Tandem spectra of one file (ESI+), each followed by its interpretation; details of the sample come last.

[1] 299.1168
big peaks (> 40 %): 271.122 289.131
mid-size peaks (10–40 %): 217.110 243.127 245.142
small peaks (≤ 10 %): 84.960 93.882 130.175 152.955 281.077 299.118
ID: Likely calcium adduct ion: CaC13H23O5+. Confidence 0.68. RT 283 s.

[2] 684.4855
big peaks (> 40 %): 495.441 [C31H59O4+]
mid-size peaks (10–40 %): 81.070 [C6H9+] 83.086 [C6H11+] 95.086 [C7H11+] 97.101 [C7H13+] 109.101 [C8H13+]
small peaks (≤ 10 %): 85.101 [C6H13+] 111.117 [C8H15+] 120.966 123.117 [C9H15+] 164.009 271.227 [C16H31O3+] 299.259 543.438
ID: C34H71NO10P+; most likely C34H67O10P as [M+NH4]+. No structure assigned. Confidence 0.74. RT 303 s.

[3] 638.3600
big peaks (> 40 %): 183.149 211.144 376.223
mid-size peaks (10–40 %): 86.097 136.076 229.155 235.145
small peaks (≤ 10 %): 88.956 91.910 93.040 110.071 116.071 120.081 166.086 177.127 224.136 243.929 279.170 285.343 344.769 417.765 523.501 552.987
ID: Small ions: 136.076 C8H10NO+, 120.081 C8H10N+, 116.071 C5H10NO2+, 86.097 C5H12N+. Tentative formulas, best first: C39H48N3O5+ 0.15. RT 188 s.

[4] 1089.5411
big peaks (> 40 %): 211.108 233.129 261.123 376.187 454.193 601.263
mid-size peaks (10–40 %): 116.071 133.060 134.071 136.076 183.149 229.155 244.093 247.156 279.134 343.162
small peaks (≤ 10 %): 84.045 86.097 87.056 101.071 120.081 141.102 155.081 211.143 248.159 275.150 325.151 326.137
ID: Small ions: 141.102 C7H13N2O+, 136.076 C8H10NO+, 134.071 C7H8N3+, 120.081 C8H10N+, 116.071 C5H10NO2+, 87.056 C3H7N2O+, 86.097 C5H12N+, 84.045 C4H6NO+. RT 194 s.

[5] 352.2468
big peaks (> 40 %): 352.246 [precursor]
mid-size peaks (10–40 %): 166.084 [C7H13NNaO2+]
small peaks (≤ 10 %): 114.993 159.092 209.151 [C11H22NaO2+] 214.930 218.022 237.126 238.134
ID: Best ion formula, uncertain: C18H35NNaO4+. Confidence 0.63. RT 198 s.

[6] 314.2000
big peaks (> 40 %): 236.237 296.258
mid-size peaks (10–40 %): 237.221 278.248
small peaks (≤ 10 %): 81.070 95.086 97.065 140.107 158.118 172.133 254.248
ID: Not annotated. RT 246 s.

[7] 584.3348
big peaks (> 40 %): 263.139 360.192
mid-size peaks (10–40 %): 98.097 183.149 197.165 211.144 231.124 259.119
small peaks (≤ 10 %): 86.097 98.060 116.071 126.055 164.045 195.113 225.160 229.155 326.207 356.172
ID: Small ions: 126.055 C6H8NO2+, 116.071 C5H10NO2+, 98.097 C6H12N+, 98.060 C5H8NO+. RT 214 s.

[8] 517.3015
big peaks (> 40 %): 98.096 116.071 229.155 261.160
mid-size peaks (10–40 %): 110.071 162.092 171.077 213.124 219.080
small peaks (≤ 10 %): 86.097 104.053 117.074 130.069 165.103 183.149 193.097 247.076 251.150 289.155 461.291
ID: Small ions: 171.077 C7H11N2O3+, 116.071 C5H10NO2+, 110.071 C5H8N3+, 98.096 C6H12N+, 86.097 C5H12N+. RT 189 s.

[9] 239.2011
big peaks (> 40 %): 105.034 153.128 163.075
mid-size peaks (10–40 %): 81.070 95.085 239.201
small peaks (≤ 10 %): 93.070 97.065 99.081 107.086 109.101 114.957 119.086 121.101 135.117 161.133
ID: The ion is C15H27O2+. RT 218 s.

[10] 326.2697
big peaks (> 40 %): 76.040 [C2H6NO2+]
mid-size peaks (10–40 %): 81.070 [C6H9+] 83.086 [C6H11+] 95.086 [C7H11+] 121.101 [C9H13+] 280.144 326.270 [precursor]
small peaks (≤ 10 %): 79.054 93.070 [C7H9+] 97.101 [C7H13+] 107.085 109.101 [C8H13+] 123.117 [C9H15+] 135.117 [C10H15+] 137.133 149.132 159.059 185.071 213.067 233.226 [C17H29+ (loss of C2H7NO3)] 238.217 251.238 [C17H31O+ (loss of C2H5NO2)] 260.870 265.142
ID: Probably FA 17:1 amide of glycine, C19H35NO3, as [M+H]+. Confidence 0.73. RT 297 s.

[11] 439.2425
big peaks (> 40 %): 368.205 [C17H31NNaO6+ (loss of C3H5NO)] 439.242 [precursor]
mid-size peaks (10–40 %): 254.137 [C11H21NNaO4+]
small peaks (≤ 10 %): 155.068 [C6H12NaO3+]
ID: C20H36N2NaO7+; most likely C20H36N2O7 as [M+Na]+. No structure assigned. Confidence 0.87. RT 263 s.

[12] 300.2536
big peaks (> 40 %): 222.222 [C15H28N+ (loss of C2H6O3)] 240.232 [C15H30NO+ (loss of C2H4O2)] 282.243 [C17H32NO2+ (loss of H2O)]
mid-size peaks (10–40 %): 223.206 [C15H27O+ (loss of C2H7NO2)] 264.232 [C17H30NO+ (loss of 2 H2O)]
small peaks (≤ 10 %): 81.070 [C6H9+] 95.086 [C7H11+] 109.101 [C8H13+] 123.117 135.117 205.195
ID: A weak lead: Cer 17:1;O2, C17H33NO3, [M+H]+. Confidence 0.54. RT 233 s.

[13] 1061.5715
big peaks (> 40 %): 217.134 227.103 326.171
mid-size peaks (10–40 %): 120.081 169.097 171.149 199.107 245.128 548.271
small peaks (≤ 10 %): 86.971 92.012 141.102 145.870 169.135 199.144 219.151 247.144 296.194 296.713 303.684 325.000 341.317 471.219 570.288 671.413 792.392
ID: Small ions: 169.097 C8H13N2O2+, 141.102 C7H13N2O+, 120.081 C8H10N+. RT 197 s.

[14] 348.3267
big peaks (> 40 %): 348.327 [precursor]
mid-size peaks (10–40 %): 91.054 [C7H7+] 256.264 [C16H34NO+ (loss of C7H8)] 330.243
small peaks (≤ 10 %): 95.086 101.060 105.034 [C7H5O+] 134.059 136.112 [C9H14N+] 208.942 238.254 288.232
ID: C23H42NO+; most likely C23H42NO as [M]+. No structure assigned. Likely class: Benzene and substituted derivatives. Confidence 0.86. RT 270 s.
Possible structures for C23H42NO [M]+ (probability): 16% CCCCCCCCCCCCC(O)C[N+](C)(C)Cc1ccccc1 (in silico); 84% none of these

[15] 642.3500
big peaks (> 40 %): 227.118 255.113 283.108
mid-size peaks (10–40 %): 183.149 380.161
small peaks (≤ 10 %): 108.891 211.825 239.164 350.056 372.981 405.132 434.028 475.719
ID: Unassigned. RT 232 s.

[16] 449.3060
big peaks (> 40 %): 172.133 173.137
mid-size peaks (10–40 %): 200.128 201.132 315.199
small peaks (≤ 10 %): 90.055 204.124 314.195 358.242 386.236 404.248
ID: Best ion formula, uncertain: C21H42N3O7+. What was isolated is the M+1 isotope of that ion. Confidence 0.77. RT 244 s.

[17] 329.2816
big peaks (> 40 %): 84.081 [C5H10N+] 129.102 [C6H13N2O+] 130.086 [C6H12NO2+] 269.231 329.280 [precursor]
mid-size peaks (10–40 %): 147.113 [C6H15N2O2+] 223.226 251.221
small peaks (≤ 10 %): 89.024 95.086 98.068 112.076 121.103 222.222 224.210 265.236 268.227 [C16H30NO2+ (loss of C2H7NO)] 270.215 283.247 311.239 324.372
ID: [M+H]+ of C18H36N2O3; a weak lead is Lys-C12:0, CCCCCCCCCCCC(=O)NC(CCCCN)C(=O)O or something close to it. Likely class: Carboxylic acids and derivatives. Confidence 0.53. RT 250 s.
Possible structures for C18H36N2O3 [M+H]+ (probability): 53% Lys-C12:0, CCCCCCCCCCCC(=O)NC(CCCCN)C(=O)O; 4% Lauroyl Lysine, CCCCCCCCCCCC(=O)NCCCCC(N)C(=O)O; 43% none of these

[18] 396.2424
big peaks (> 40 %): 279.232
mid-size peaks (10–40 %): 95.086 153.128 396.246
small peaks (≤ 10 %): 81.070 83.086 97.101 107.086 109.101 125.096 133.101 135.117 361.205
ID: C18H38NO6S+; most likely C18H34O6S as [M+NH4]+. No structure assigned. Some main peaks are unassigned, so the spectrum may be mixed. RT 234 s.

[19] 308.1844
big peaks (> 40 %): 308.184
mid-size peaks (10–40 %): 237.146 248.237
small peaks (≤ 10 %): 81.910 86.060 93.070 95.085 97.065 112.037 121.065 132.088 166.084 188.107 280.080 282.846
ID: The ion is C15H27NNaO4+. This ion alone may not settle the call. RT 258 s.

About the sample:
Species: Bacillus cereus
MS platform: Q Exactive
Preparation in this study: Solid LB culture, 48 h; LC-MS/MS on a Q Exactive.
Genotype: eps mutant
Strain: AH187
Medium: LB agar
Time: 48 h
Title: Baccereus
Keywords: Bacillus cereus mutants
